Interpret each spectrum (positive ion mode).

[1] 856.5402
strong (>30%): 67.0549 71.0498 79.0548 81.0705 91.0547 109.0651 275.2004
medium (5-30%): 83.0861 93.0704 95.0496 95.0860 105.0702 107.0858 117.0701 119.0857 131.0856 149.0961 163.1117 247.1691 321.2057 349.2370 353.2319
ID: Low-mass fragments fit 131.0856 C10H11+, 119.0857 C9H11+, 117.0701 C9H9+, 109.0651 C7H9O+, 107.0858 C8H11+, 105.0702 C8H9+, 95.0860 C7H11+, 95.0496 C6H7O+, 93.0704 C7H9+, 91.0547 C7H7+, 83.0861 C6H11+, 81.0705 C6H9+, 79.0548 C6H7+, 71.0498 C4H7O+, 67.0549 C5H7+. No formula scored well. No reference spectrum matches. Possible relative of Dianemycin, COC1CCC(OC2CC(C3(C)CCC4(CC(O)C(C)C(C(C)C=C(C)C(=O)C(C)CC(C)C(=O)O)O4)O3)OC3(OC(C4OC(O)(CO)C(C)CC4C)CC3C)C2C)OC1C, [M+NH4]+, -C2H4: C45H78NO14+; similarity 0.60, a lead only. tR 16.2 min.

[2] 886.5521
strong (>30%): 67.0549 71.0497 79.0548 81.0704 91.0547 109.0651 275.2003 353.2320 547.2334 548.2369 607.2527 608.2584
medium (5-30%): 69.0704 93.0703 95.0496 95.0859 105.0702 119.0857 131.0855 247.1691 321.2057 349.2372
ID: Likely formula C55H72N4O6 ([M+H]+, ion C55H73N4O6+). Class: Tetrapyrroles and derivatives. What was isolated is the M+1 isotope of that ion. tR 16.2 min.

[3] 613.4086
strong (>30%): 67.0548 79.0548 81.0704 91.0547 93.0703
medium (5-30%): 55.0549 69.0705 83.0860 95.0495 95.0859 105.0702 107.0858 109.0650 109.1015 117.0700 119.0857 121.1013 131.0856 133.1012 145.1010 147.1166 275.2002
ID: Best ion formula, uncertain: C37H57O7+. This ion alone may not settle the call. tR 16.2 min.
Peak assignments: 55.0549 C4H7+; 67.0548 C5H7+; 69.0705 C5H9+; 79.0548 C6H7+; 81.0704 C6H9+; 83.0860 C6H11+; 91.0547 C7H7+; 93.0703 C7H9+; 95.0495 C6H7O+; 95.0859 C7H11+; 105.0702 C8H9+; 107.0858 C8H11+; 109.0650 C7H9O+; 109.1015 C8H13+; 117.0700 C9H9+; 119.0857 C9H11+; 121.1013 C9H13+; 131.0856 C10H11+; 133.1012 C10H13+; 145.1010 C11H13+; 147.1166 C11H15+; 275.2002 C18H27O2+

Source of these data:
Source: Arabidopsis thaliana
Acquired on: Q Exactive
Extract: methanol-water (1:1)
Treatment: wounding
Genotype: wild type (Col)
Material: leaves
Time: 6 h after wounding
Setting: far-red enriched light
Method: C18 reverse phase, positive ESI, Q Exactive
Project: Athaliana WT mutant 0-6h positive mode
Repository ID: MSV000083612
